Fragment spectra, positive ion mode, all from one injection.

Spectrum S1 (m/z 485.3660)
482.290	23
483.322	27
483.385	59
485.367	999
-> Tentative composition C29H50NaO4+. Another ion of the same compound would help confirm this. RT 8.2 min.

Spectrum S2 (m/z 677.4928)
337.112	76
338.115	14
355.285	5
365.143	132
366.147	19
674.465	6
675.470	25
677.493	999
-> Candidate ion formulas, none certain: C40H70O6P+ (100% of fragment height). RT 7.7 min.

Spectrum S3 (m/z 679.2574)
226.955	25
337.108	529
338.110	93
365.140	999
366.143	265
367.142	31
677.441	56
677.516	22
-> Candidate ion formulas, none certain: C33H43O15+ (75% of fragment height); C40H39O10+ (75% of fragment height). RT 8.5 min.

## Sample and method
Organism: Homo sapiens
Acquired on: impact
Clinical group: type 1 diabetes
Extract: methanol-water (1:1)
Material: feces
Method: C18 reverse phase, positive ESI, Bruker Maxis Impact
Dataset: SEED Grants - - Fecal
MassIVE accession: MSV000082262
